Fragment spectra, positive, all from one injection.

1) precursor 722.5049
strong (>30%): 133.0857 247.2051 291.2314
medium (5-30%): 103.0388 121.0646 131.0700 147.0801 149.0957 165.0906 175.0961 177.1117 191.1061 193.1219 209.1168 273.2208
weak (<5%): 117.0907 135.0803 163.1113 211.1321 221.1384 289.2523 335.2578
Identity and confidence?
[M+NH4]+ of C37H68O12; a weak lead is CCCCCCCCCc1ccc(OCCOCCOCCOCCOCCOCCOCCOCCOCCOCCOCCO)cc1 or something close to it. It comes off at 948 s.
Peak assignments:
  m/z 291.2314 C19H31O2+
  m/z 273.2208 C19H29O+
  m/z 247.2051 C17H27O+
  m/z 209.1168 C12H17O3+
  m/z 193.1219 C12H17O2+
  m/z 191.1061 C12H15O2+
  m/z 177.1117 C8H17O4+
  m/z 175.0961 C8H15O4+
  m/z 165.0906 C10H13O2+
  m/z 163.1113 C11H15O+
  m/z 149.0957 C10H13O+
  m/z 147.0801 C10H11O+
  m/z 133.0857 C6H13O3+
  m/z 131.0700 C6H11O3+
  m/z 121.0646 C8H9O+
  m/z 103.0388 C4H7O3+
Ranked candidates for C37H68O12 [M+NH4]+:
  CCCCCCCCCc1ccc(OCCOCCOCCOCCOCCOCCOCCOCCOCCOCCOCCO)cc1 (28%)
  CCCCCCC(C)(C)c1ccc(OCCOCCOCCOCCOCCOCCOCCOCCOCCOCCOCCO)cc1 (5%)
  CCC(C)CCC(CC)c1ccc(OCCOCCOCCOCCOCCOCCOCCOCCOCCOCCOCCO)cc1 (5%)
  CCCCCC(C)(CC)c1ccc(OCCOCCOCCOCCOCCOCCOCCOCCOCCOCCOCCO)cc1 (4%)
  none of these (58%)

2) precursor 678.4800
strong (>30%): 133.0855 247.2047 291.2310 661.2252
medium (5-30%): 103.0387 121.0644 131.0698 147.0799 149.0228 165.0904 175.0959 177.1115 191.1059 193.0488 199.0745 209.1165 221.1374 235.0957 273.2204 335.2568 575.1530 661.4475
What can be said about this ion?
[M+NH4]+ of C35H64O11; a weak lead is CCCCCCCCCc1ccc(OCCOCCOCCOCCOCCOCCOCCOCCOCCOCCO)cc1 or something close to it. Class: Phenol ethers. It comes off at 965 s.
Peak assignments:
  m/z 661.4475 C35H65O11+ loss of NH3
  m/z 335.2568 C21H35O3+
  m/z 291.2310 C19H31O2+
  m/z 273.2204 C19H29O+
  m/z 247.2047 C17H27O+
  m/z 235.0957 C13H15O4+
  m/z 221.1374 C10H21O5+
  m/z 209.1165 C12H17O3+
  m/z 199.0745 C13H11O2+
  m/z 193.0488 C10H9O4+
  m/z 191.1059 C12H15O2+
  m/z 177.1115 C8H17O4+
  m/z 175.0959 C8H15O4+
  m/z 165.0904 C10H13O2+
  m/z 149.0228 C8H5O3+
  m/z 147.0799 C10H11O+
  m/z 133.0855 C6H13O3+
  m/z 131.0698 C6H11O3+
  m/z 121.0644 C8H9O+
  m/z 103.0387 C4H7O3+
Ranked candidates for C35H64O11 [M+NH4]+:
  CCCCCCCCCc1ccc(OCCOCCOCCOCCOCCOCCOCCOCCOCCOCCO)cc1 (21%)
  CC(C)CC(C)CC(C)c1ccc(OCCOCCOCCOCCOCCOCCOCCOCCOCCOCCO)cc1 (6%)
  CCC(C)CCC(CC)c1ccc(OCCOCCOCCOCCOCCOCCOCCOCCOCCOCCO)cc1 (6%)
  CCCCCCC(C)(C)c1ccc(OCCOCCOCCOCCOCCOCCOCCOCCOCCOCCO)cc1 (4%)
  CC(C)CCCCCCc1ccc(OCCOCCOCCOCCOCCOCCOCCOCCOCCOCCO)cc1 (3%)
  none of these (60%)

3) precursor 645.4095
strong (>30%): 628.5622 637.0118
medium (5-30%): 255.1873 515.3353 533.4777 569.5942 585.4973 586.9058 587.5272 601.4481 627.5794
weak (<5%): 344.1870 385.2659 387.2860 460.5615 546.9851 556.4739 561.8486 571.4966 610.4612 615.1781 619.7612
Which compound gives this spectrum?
Ion formula C36H57N2O8+; adduct and structure open. Another ion of the same compound would help confirm this. Much of the strong signal is not assigned to this ion. It comes off at 925 s.

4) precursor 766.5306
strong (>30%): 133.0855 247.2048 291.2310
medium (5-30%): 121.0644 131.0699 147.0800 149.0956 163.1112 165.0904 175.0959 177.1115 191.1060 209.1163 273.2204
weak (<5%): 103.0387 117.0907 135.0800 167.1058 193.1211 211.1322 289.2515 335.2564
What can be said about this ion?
[M+NH4]+ of C39H72O13; a weak lead is CCCCCCCCCc1ccc(OCCOCCOCCOCCOCCOCCOCCOCCOCCOCCOCCOCCO)cc1 or something close to it. Class: Phenol ethers. It comes off at 931 s.
Peak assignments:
  m/z 291.2310 C19H31O2+
  m/z 289.2515 C20H33O+
  m/z 273.2204 C19H29O+
  m/z 247.2048 C17H27O+
  m/z 209.1163 C12H17O3+
  m/z 193.1211 C12H17O2+
  m/z 191.1060 C12H15O2+
  m/z 177.1115 C8H17O4+
  m/z 175.0959 C8H15O4+
  m/z 165.0904 C10H13O2+
  m/z 163.1112 C11H15O+
  m/z 149.0956 C10H13O+
  m/z 147.0800 C10H11O+
  m/z 133.0855 C6H13O3+
  m/z 131.0699 C6H11O3+
  m/z 121.0644 C8H9O+
  m/z 103.0387 C4H7O3+
Ranked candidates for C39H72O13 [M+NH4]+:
  CCCCCCCCCc1ccc(OCCOCCOCCOCCOCCOCCOCCOCCOCCOCCOCCOCCO)cc1 (25%)
  CCC(C)CCC(CC)c1ccc(OCCOCCOCCOCCOCCOCCOCCOCCOCCOCCOCCOCCO)cc1 (4%)
  CCCCCCC(C)(C)c1ccc(OCCOCCOCCOCCOCCOCCOCCOCCOCCOCCOCCOCCO)cc1 (3%)
  none of these (68%)

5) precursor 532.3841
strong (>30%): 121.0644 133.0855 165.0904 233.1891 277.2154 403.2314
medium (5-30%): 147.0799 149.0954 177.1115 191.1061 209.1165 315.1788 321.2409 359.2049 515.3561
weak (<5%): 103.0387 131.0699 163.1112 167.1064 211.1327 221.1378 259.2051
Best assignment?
[M+NH4]+ of C28H50O8; a weak lead is CC(C)(C)CC(C)(C)c1ccc(OCCOCCOCCOCCOCCOCCOCCO)cc1 or something close to it. Class: Benzene and substituted derivatives. It comes off at 892 s.
Peak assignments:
  m/z 515.3561 C28H51O8+ loss of NH3
  m/z 403.2314 C20H35O8+
  m/z 359.2049 C18H31O7+
  m/z 315.1788 C16H27O6+
  m/z 277.2154 C18H29O2+
  m/z 259.2051 C18H27O+
  m/z 233.1891 C16H25O+
  m/z 209.1165 C12H17O3+
  m/z 191.1061 C12H15O2+
  m/z 165.0904 C10H13O2+
  m/z 149.0954 C10H13O+
  m/z 147.0799 C10H11O+
  m/z 121.0644 C8H9O+
  m/z 103.0387 C4H7O3+
Ranked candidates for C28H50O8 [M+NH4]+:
  CC(C)(C)CC(C)(C)c1ccc(OCCOCCOCCOCCOCCOCCOCCO)cc1 (43%)
  none of these (57%)

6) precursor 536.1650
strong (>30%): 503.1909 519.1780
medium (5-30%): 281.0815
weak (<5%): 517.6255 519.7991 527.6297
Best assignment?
Likely siloxane background ion. This scan alone may not settle the call. It comes off at 941 s.

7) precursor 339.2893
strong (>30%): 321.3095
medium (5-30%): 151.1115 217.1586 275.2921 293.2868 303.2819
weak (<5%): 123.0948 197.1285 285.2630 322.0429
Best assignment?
Ion formula C21H39O3+; adduct and structure open. This scan alone may not settle the call. Much of the strong signal is not assigned to this ion. It comes off at 926 s.

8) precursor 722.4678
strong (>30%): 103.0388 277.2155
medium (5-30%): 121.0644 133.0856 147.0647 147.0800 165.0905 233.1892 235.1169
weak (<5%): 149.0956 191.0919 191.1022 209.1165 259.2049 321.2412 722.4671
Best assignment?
[M+NH4]+ of C36H64O13; a weak lead is CCCCCCCCc1ccc(OCCOCCOCCOCCOCCOCCOCCOCCOCCOCCOCC(=O)O)cc1 or something close to it. It comes off at 881 s.
Peak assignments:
  m/z 722.4671 precursor
  m/z 277.2155 C18H29O2+
  m/z 235.1169 C10H19O6+
  m/z 233.1892 C16H25O+
  m/z 165.0905 C10H13O2+
  m/z 147.0800 C10H11O+
  m/z 147.0647 C6H11O4+
  m/z 133.0856 C6H13O3+
  m/z 121.0644 C8H9O+
  m/z 103.0388 C4H7O3+
Ranked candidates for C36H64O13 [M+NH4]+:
  CC(C)(C)CC(C)(C)c1ccc(OCCOCCOCCOCCOCCOCCOCCOCCOCCOCCOCC(=O)O)cc1 (30%)
  CCCCCCCCc1ccc(OCCOCCOCCOCCOCCOCCOCCOCCOCCOCCOCC(=O)O)cc1 (14%)
  none of these (56%)

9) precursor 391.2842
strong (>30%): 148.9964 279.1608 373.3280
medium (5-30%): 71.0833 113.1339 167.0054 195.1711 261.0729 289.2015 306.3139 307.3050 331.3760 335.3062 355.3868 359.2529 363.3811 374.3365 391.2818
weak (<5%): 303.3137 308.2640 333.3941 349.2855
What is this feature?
C24H39O4+; most likely C24H38O4 as [M+H]+. No structure assigned. Much of the strong signal is not assigned to this ion. It comes off at 946 s.

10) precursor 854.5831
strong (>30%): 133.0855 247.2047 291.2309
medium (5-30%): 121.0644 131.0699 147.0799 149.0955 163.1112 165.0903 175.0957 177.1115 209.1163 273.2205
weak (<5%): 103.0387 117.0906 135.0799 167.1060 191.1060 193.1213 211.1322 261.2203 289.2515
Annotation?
[M+NH4]+ of C43H80O15; a weak lead is CCCCCCCCCc1ccc(OCCOCCOCCOCCOCCOCCOCCOCCOCCOCCOCCOCCOCCOCCO)cc1 or something close to it. It comes off at 905 s.
Peak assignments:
  m/z 291.2309 C19H31O2+
  m/z 289.2515 C20H33O+
  m/z 273.2205 C19H29O+
  m/z 247.2047 C17H27O+
  m/z 209.1163 C12H17O3+
  m/z 193.1213 C12H17O2+
  m/z 191.1060 C12H15O2+
  m/z 177.1115 C8H17O4+
  m/z 175.0957 C8H15O4+
  m/z 165.0903 C10H13O2+
  m/z 163.1112 C11H15O+
  m/z 149.0955 C10H13O+
  m/z 147.0799 C10H11O+
  m/z 133.0855 C6H13O3+
  m/z 131.0699 C6H11O3+
  m/z 121.0644 C8H9O+
Ranked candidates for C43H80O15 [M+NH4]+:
  CCCCCCCCCc1ccc(OCCOCCOCCOCCOCCOCCOCCOCCOCCOCCOCCOCCOCCOCCO)cc1 (15%)
  CCC(C)CCC(CC)c1ccc(OCCOCCOCCOCCOCCOCCOCCOCCOCCOCCOCCOCCOCCOCCO)cc1 (4%)
  CCCCCCC(C)(C)c1ccc(OCCOCCOCCOCCOCCOCCOCCOCCOCCOCCOCCOCCOCCOCCO)cc1 (3%)
  none of these (78%)

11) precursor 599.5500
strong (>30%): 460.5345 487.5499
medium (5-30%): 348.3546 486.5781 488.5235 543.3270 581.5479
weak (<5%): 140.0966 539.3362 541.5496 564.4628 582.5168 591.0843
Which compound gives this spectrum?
Ion formula C35H67N8+; adduct and structure open. This scan alone may not settle the call. It comes off at 970 s.

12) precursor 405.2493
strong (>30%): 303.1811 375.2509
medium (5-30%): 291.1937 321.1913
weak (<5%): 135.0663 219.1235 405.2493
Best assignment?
Ranked ion formulas (unconfirmed): C21H33N4O4+ (score 0.12, explains 100%). It comes off at 957 s.

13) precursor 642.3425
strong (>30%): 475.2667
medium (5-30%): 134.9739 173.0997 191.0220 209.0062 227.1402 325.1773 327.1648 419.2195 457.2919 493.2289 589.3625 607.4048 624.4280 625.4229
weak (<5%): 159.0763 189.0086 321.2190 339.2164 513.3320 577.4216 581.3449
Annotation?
Tentatively CC(C)(c1ccc(OCC(O)COc2ccc(C(C)(C)c3ccc(OCC4CO4)cc3)cc2)cc1)c1ccc(OCC2CO2)cc1 (C39H44O7, [M+NH4]+). This scan alone may not settle the call. It comes off at 971 s.
Peak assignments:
  m/z 475.2667 C27H39O7+
  m/z 457.2919 C28H41O5+
  m/z 419.2195 C27H31O4+
  m/z 327.1648 C16H25NO6+•
  m/z 325.1773 C21H25O3+
  m/z 321.2190 C23H29O+
  m/z 191.0220 C9H5NO4+•
Ranked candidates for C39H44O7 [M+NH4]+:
  CC(C)(c1ccc(OCC(O)COc2ccc(C(C)(C)c3ccc(OCC4CO4)cc3)cc2)cc1)c1ccc(OCC2CO2)cc1 (64%)
  none of these (36%)

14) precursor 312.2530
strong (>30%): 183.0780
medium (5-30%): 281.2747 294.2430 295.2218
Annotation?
Ion formula probably C18H34NO3+. Much of the strong signal is not assigned to this ion. It comes off at 917 s.

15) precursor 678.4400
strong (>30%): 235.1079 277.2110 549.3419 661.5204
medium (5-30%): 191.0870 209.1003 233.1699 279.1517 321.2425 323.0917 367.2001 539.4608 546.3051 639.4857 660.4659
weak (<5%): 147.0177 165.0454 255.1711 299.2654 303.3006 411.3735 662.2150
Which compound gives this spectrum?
Ion formula C34H64NO12+; adduct and structure open. This scan alone may not settle the call. Much of the strong signal is not assigned to this ion. It comes off at 899 s.

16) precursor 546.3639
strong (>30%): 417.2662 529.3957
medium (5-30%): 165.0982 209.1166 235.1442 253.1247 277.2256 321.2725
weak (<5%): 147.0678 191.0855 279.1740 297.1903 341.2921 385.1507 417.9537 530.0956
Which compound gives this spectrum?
Ion formula C28H52NO9+; adduct and structure open. This scan alone may not settle the call. It comes off at 959 s.

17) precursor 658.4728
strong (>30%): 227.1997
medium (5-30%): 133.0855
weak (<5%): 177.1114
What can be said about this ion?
[M+NH4]+ of C32H64O12; a weak lead is CCCCCCCCCCCC(=O)OCCOCCOCCOCCOCCOCCOCCOCCOCCOCCO or something close to it. It comes off at 891 s.
Peak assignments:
  m/z 227.1997 C14H27O2+
  m/z 133.0855 C6H13O3+
Ranked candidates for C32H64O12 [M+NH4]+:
  CCCCCCCCCCCC(=O)OCCOCCOCCOCCOCCOCCOCCOCCOCCOCCO (43%)
  none of these (57%)

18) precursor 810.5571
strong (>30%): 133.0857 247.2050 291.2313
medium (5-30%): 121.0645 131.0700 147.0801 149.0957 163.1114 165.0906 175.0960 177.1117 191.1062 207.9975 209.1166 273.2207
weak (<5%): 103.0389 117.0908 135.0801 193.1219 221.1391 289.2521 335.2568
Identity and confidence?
[M+NH4]+ of C41H76O14; a weak lead is CCCCCCCCCc1ccc(OCCOCCOCCOCCOCCOCCOCCOCCOCCOCCOCCOCCOCCO)cc1 or something close to it. It comes off at 922 s.
Peak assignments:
  m/z 291.2313 C19H31O2+
  m/z 273.2207 C19H29O+
  m/z 247.2050 C17H27O+
  m/z 209.1166 C12H17O3+
  m/z 191.1062 C12H15O2+
  m/z 177.1117 C8H17O4+
  m/z 175.0960 C8H15O4+
  m/z 165.0906 C10H13O2+
  m/z 163.1114 C11H15O+
  m/z 149.0957 C10H13O+
  m/z 147.0801 C10H11O+
  m/z 133.0857 C6H13O3+
  m/z 131.0700 C6H11O3+
  m/z 121.0645 C8H9O+
  m/z 117.0908 C6H13O2+
  m/z 103.0389 C4H7O3+
Ranked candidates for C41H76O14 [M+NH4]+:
  CCCCCCCCCc1ccc(OCCOCCOCCOCCOCCOCCOCCOCCOCCOCCOCCOCCOCCO)cc1 (28%)
  CCC(C)CCC(CC)c1ccc(OCCOCCOCCOCCOCCOCCOCCOCCOCCOCCOCCOCCOCCO)cc1 (6%)
  CCCCCCC(C)(C)c1ccc(OCCOCCOCCOCCOCCOCCOCCOCCOCCOCCOCCOCCOCCO)cc1 (5%)
  CCCCCC(C)(CC)c1ccc(OCCOCCOCCOCCOCCOCCOCCOCCOCCOCCOCCOCCOCCO)cc1 (4%)
  none of these (57%)

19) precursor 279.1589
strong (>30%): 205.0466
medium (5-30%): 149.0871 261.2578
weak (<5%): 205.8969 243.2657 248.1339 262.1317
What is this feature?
Ion formula C16H23O4+; adduct and structure open. This scan alone may not settle the call. Much of the strong signal is not assigned to this ion. It comes off at 915 s.

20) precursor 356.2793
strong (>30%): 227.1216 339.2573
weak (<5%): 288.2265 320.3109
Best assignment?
Ion formula probably C20H38NO4+. Much of the strong signal is not assigned to this ion. It comes off at 891 s.

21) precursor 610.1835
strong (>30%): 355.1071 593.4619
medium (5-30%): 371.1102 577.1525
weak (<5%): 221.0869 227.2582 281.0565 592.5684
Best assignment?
Likely siloxane background ion. This scan alone may not settle the call. It comes off at 930 s.

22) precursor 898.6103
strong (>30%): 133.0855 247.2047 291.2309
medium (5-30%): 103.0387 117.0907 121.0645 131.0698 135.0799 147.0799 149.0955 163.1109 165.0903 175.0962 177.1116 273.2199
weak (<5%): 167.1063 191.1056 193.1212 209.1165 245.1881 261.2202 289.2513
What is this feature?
[M+NH4]+ of C45H84O16; a weak lead is CCCCCCCCCc1ccc(OCCOCCOCCOCCOCCOCCOCCOCCOCCOCCOCCOCCOCCOCCOCCO)cc1 or something close to it. It comes off at 900 s.
Peak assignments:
  m/z 291.2309 C19H31O2+
  m/z 289.2513 C20H33O+
  m/z 273.2199 C19H29O+
  m/z 247.2047 C17H27O+
  m/z 209.1165 C12H17O3+
  m/z 193.1212 C12H17O2+
  m/z 191.1056 C12H15O2+
  m/z 177.1116 C8H17O4+
  m/z 175.0962 C8H15O4+
  m/z 165.0903 C10H13O2+
  m/z 163.1109 C11H15O+
  m/z 149.0955 C10H13O+
  m/z 147.0799 C10H11O+
  m/z 135.0799 C9H11O+
  m/z 133.0855 C6H13O3+
  m/z 131.0698 C6H11O3+
  m/z 121.0645 C8H9O+
  m/z 117.0907 C6H13O2+
  m/z 103.0387 C4H7O3+
Ranked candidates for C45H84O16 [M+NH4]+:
  CCCCCCCCCc1ccc(OCCOCCOCCOCCOCCOCCOCCOCCOCCOCCOCCOCCOCCOCCOCCO)cc1 (16%)
  CCCCCC(C)(CC)c1ccc(OCCOCCOCCOCCOCCOCCOCCOCCOCCOCCOCCOCCOCCOCCOCCO)cc1 (4%)
  none of these (80%)

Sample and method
Sample origin: Homo sapiens
Mass spectrometer: LTQ Orbitrap Velos
Sample: method: lipidomics LC-MS/MS, HSST3 column, positive mode; material: primary lung fibroblasts; treatment: icMERS-CoV infection; time: 0 h
Study: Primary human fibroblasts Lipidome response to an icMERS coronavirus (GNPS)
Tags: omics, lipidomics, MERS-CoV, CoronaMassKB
